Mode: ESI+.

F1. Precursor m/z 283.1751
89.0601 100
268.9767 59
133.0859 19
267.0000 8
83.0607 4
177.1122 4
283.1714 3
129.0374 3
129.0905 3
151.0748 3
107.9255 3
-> Likely Hexaethylene glycol, OCCOCCOCCOCCOCCOCCO (C12H26O7, [M+H]+). Class: Organooxygen compounds. Estimated probability 0.87. Retention 2.5 min.
Assigned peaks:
89.0601: C4H9O2+ (*CCOCCO)
133.0859: C6H13O3+ (*CCOCCOCCO)
Possible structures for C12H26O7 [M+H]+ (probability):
Hexaethylene glycol, OCCOCCOCCOCCOCCOCCO: 0.87
other: 0.13

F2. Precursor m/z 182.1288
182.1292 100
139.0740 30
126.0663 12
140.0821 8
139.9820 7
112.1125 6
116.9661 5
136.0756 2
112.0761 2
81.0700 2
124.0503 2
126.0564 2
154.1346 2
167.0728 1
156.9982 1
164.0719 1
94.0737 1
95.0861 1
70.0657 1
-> Likely formula C9H15N3O ([M+H]+, ion C9H16N3O+). Estimated probability 0.85. Retention 2.6 min.
Assigned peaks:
81.0700: C6H9+ loss of C3H7N3O
112.0761: C6H10NO+ loss of C3H6N2
112.1125: C7H14N+ loss of C2H2N2O
124.0503: C5H6N3O+ loss of C4H10
126.0663: C5H8N3O+ loss of C4H8
136.0756: C8H10NO+ loss of CH6N2
139.0740: C6H9N3O+•
140.0821: C6H10N3O+ loss of C3H6
154.1346: C8H16N3+ loss of CO
182.1292: C9H16N3O+ (precursor)

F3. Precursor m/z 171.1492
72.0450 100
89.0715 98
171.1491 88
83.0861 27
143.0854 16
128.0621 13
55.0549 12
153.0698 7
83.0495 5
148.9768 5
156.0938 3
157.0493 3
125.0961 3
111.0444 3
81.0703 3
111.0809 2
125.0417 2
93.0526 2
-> Likely formula C9H18N2O ([M+H]+, ion C9H19N2O+). Estimated probability 0.88. Retention 2.6 min.
Assigned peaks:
55.0549: C4H7+ loss of C5H12N2O
72.0450: C3H6NO+ loss of C6H13N
83.0495: C5H7O+ loss of C4H12N2
83.0861: C6H11+ loss of C3H8N2O
89.0715: C3H9N2O+ loss of C6H10
171.1491: C9H19N2O+ (precursor)
Possible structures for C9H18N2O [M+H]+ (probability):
3-Cyclohexyl-1,1-dimethylurea, CN(C)C(=O)NC1CCCCC1: 0.23
other: 0.77

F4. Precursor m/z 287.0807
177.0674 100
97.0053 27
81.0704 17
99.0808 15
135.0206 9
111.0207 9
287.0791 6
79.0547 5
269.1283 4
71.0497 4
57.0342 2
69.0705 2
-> Likely CCC1(COP(C)(=O)OC)COP(C)(=O)OC1 (C9H20O6P2, [M+H]+). Class: Organooxygen compounds. Estimated probability 0.78. Retention 2.6 min.
Assigned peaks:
79.0547: C6H7+
81.0704: C6H9+
97.0053: CH6O3P+ loss of C8H15O3P
99.0808: C6H11O+ loss of C3H10O5P2
111.0207: C2H8O3P+ loss of C7H13O3P
135.0206: C4H8O3P+ loss of C5H13O3P
177.0674: C7H14O3P+ (*CC1(CC)COP(C)(=O)OC1)
287.0791: C9H21O6P2+ (precursor)
Possible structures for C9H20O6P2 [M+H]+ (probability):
CCC1(COP(C)(=O)OC)COP(C)(=O)OC1: 0.78
other: 0.22

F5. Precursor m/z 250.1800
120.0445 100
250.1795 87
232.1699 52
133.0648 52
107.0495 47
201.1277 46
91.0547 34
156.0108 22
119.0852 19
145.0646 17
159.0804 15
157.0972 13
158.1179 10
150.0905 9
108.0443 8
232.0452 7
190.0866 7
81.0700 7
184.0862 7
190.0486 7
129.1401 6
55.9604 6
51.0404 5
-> Likely formula C15H23NO2 ([M+H]+, ion C15H24NO2+). Estimated probability 0.85. Retention 2.6 min.
Assigned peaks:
81.0700: C6H9+ loss of C9H15NO2
91.0547: C7H7+ loss of C8H17NO2
107.0495: C7H7O+ loss of C8H17NO
108.0443: C6H6NO+ loss of C9H18O
119.0852: C9H11+ loss of C6H13NO2
120.0445: C7H6NO+ loss of C8H18O
133.0648: C9H9O+ loss of C6H15NO
158.1179: C8H16NO2+ loss of C7H8
201.1277: C14H17O+ loss of CH7NO
232.1699: C15H22NO+ loss of H2O
250.1795: C15H24NO2+ (precursor)
Possible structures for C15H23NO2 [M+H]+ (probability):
N,O-Didesvenlafaxine, CNCC(c1ccc(O)cc1)C1(O)CCCCC1: 0.37
other: 0.63

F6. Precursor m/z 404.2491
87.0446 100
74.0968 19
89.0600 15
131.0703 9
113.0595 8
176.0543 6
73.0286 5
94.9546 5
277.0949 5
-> Small ions: 131.0703 C6H11O3+, 113.0595 C6H9O2+, 89.0600 C4H9O2+, 87.0446 C4H7O2+, 74.0968 C4H12N+, 73.0286 C3H5O2+. Retention 2.6 min.

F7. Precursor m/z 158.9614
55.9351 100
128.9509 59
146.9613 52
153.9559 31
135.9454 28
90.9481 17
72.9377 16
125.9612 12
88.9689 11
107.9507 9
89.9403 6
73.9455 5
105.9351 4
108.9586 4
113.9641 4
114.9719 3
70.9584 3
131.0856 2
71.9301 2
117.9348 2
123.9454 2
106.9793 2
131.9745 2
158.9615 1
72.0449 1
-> Reads as inorganic or metal-containing ion. Estimated probability 0.80. Retention 2.6 min.

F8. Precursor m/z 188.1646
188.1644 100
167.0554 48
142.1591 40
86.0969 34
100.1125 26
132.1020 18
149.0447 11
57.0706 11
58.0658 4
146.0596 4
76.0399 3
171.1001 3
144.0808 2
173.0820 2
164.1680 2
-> Likely formula C10H21NO2 ([M+H]+, ion C10H22NO2+). Estimated probability 0.98. Retention 2.6 min.
Assigned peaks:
57.0706: C4H9+ loss of C6H13NO2
58.0658: C3H8N+ loss of C7H14O2
76.0399: C2H6NO2+ loss of C8H16
86.0969: C5H12N+ loss of C5H10O2
100.1125: C6H14N+ loss of C4H8O2
132.1020: C6H14NO2+ loss of C4H8
142.1591: C9H20N+ loss of CH2O2
188.1644: C10H22NO2+ (precursor)
Possible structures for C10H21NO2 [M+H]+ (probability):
2-(dibutylamino)acetic acid, CCCCN(CCCC)CC(=O)O: 0.41
other: 0.59

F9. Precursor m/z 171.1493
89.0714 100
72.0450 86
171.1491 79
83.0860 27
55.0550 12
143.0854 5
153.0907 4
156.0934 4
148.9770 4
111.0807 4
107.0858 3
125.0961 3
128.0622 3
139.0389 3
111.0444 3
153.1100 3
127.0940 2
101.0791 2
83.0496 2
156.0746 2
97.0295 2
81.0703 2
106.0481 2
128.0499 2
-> Likely formula C9H18N2O ([M+H]+, ion C9H19N2O+). Estimated probability 0.89. Retention 2.7 min.
Assigned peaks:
55.0550: C4H7+ loss of C5H12N2O
72.0450: C3H6NO+ loss of C6H13N
83.0860: C6H11+ loss of C3H8N2O
89.0714: C3H9N2O+ loss of C6H10
171.1491: C9H19N2O+ (precursor)
Possible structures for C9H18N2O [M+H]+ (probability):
3-Cyclohexyl-1,1-dimethylurea, CN(C)C(=O)NC1CCCCC1: 0.23
other: 0.77

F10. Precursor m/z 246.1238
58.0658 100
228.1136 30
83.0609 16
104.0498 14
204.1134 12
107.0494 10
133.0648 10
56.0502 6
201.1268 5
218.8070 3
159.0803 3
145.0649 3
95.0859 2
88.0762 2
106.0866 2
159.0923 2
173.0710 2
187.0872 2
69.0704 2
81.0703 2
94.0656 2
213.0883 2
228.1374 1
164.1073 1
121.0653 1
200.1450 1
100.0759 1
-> [M+H]+ of C13H15N3O2; best candidate, uncertain: 4-Acetamidoantipyrine, CC(=O)Nc1c(C)n(C)n(-c2ccccc2)c1=O. Estimated probability 0.59. Retention 2.7 min.
Assigned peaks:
56.0502: C3H6N+ loss of C10H10N2O2
58.0658: C3H8N+ loss of C10H8N2O2
83.0609: C4H7N2+ loss of C9H9NO2
104.0498: C7H6N+ loss of C6H10N2O2
107.0494: C7H7O+ loss of C6H9N3O
133.0648: C9H9O+ loss of C4H7N3O
204.1134: C11H14N3O+ loss of C2H2O
228.1136: C13H14N3O+ loss of H2O
Possible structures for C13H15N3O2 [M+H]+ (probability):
4-Acetamidoantipyrine, CC(=O)Nc1c(C)n(C)n(-c2ccccc2)c1=O: 0.59
other: 0.41

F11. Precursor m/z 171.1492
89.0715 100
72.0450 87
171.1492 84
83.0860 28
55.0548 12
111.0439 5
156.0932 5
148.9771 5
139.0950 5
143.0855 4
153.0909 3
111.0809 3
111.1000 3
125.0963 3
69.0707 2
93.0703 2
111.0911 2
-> Likely formula C9H18N2O ([M+H]+, ion C9H19N2O+). Estimated probability 0.90. Retention 2.9 min.
Assigned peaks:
55.0548: C4H7+ loss of C5H12N2O
72.0450: C3H6NO+ loss of C6H13N
83.0860: C6H11+ loss of C3H8N2O
89.0715: C3H9N2O+ loss of C6H10
171.1492: C9H19N2O+ (precursor)
Possible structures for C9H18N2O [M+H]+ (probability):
3-Cyclohexyl-1,1-dimethylurea, CN(C)C(=O)NC1CCCCC1: 0.24
other: 0.76

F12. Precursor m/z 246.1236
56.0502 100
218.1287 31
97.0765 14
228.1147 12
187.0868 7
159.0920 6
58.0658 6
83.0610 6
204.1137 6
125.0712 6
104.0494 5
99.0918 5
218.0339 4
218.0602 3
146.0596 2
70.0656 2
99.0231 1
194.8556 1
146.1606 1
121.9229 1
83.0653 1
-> [M+H]+ of C13H15N3O2; best candidate, uncertain: Cc1c(N(C)C=O)c(=O)n(-c2ccccc2)n1C. Estimated probability 0.63. Retention 2.9 min.
Assigned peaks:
56.0502: C3H6N+ loss of C10H10N2O2
58.0658: C3H8N+ loss of C10H8N2O2
83.0610: C4H7N2+ loss of C9H9NO2
97.0765: C5H9N2+ loss of C8H7NO2
99.0918: C5H11N2+ loss of C8H5NO2
104.0494: C7H6N+ loss of C6H10N2O2
125.0712: C6H9N2O+ loss of C7H7NO
159.0920: C10H11N2+ loss of C3H5NO2
187.0868: C11H11N2O+ loss of C2H5NO
204.1137: C11H14N3O+ loss of C2H2O
218.1287: C12H16N3O+ loss of CO
Possible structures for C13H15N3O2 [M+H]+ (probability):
Cc1c(N(C)C=O)c(=O)n(-c2ccccc2)n1C: 0.63
CN(C)c1c(C=O)n(C)n(-c2ccccc2)c1=O: 0.03
other: 0.34

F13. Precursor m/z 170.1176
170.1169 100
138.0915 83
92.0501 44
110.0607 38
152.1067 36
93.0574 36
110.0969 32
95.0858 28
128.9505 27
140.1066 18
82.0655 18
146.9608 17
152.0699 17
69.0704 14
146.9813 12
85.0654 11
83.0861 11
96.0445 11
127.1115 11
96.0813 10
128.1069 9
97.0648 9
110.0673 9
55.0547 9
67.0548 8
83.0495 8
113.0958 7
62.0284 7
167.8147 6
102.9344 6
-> Likely formula C9H15NO2 ([M+H]+, ion C9H16NO2+). Estimated probability 0.84. Retention 2.9 min.
Assigned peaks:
55.0547: C4H7+ loss of C5H9NO2
67.0548: C5H7+ loss of C4H9NO2
69.0704: C5H9+ loss of C4H7NO2
82.0655: C5H8N+ loss of C4H8O2
83.0495: C5H7O+ loss of C4H9NO
83.0861: C6H11+ loss of C3H5NO2
85.0654: C5H9O+ loss of C4H7NO
92.0501: C6H6N+ loss of C3H10O2
93.0574: C6H7N+•
95.0858: C7H11+ loss of C2H5NO2
96.0445: C5H6NO+ loss of C4H10O
96.0813: C6H10N+ loss of C3H6O2
97.0648: C6H9O+ loss of C3H7NO
110.0607: C6H8NO+ loss of C3H8O
110.0969: C7H12N+ loss of C2H4O2
113.0958: C7H13O+ loss of C2H3NO
127.1115: C8H15O+ loss of HNCO
128.1069: C7H14NO+ loss of C2H2O
138.0915: C8H12NO+ loss of CH4O
140.1066: C8H14NO+ loss of CH2O
152.1067: C9H14NO+ loss of H2O
170.1169: C9H16NO2+ (precursor)

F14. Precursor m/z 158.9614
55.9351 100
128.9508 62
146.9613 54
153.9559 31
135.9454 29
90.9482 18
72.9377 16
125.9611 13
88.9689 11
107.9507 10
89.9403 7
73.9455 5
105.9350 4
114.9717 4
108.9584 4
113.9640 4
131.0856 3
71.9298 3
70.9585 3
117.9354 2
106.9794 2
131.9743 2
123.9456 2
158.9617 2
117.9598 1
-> Reads as inorganic or metal-containing ion. Estimated probability 0.80. Retention 2.9 min.

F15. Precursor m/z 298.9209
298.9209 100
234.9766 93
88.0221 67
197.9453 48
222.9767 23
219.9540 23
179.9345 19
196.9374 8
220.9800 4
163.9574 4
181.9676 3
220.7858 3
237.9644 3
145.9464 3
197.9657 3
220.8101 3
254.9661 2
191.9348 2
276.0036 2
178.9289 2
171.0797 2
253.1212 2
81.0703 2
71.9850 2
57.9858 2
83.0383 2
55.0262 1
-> Reads as inorganic or metal-containing ion. Estimated probability 0.80. Retention 2.9 min.

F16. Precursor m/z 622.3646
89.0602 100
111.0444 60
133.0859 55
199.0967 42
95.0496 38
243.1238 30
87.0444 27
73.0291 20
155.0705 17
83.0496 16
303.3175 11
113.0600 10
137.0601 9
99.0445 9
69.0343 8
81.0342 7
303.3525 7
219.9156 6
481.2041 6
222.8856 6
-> Small ions: 155.0705 C8H11O3+, 137.0601 C8H9O2+, 133.0859 C6H13O3+, 113.0600 C6H9O2+, 111.0444 C6H7O2+, 99.0445 C5H7O2+, 95.0496 C6H7O+, 89.0602 C4H9O2+, 87.0444 C4H7O2+, 83.0496 C5H7O+. Retention 3.0 min.

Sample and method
Source given for the study: environmental samples
MS platform: Q Exactive HF
Study design: Comparison of three solid phase extraction sorbents (C18, HLB, PPL) for extracting dissolved organic matter from river water for non-targeted LC-MS/MS. Two water types (RH2O and aH2O) were extracted with each sorbent, alongside blanks and a QC mix.
Preparation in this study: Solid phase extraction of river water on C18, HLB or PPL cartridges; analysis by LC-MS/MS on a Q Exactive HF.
Extract: PPL solid phase extraction
Material: river water dissolved organic matter
Dataset: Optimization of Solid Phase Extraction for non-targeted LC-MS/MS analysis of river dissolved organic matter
Keywords: DOM, River, Non-targeted metabolomics, SPE, LC-MS/MS
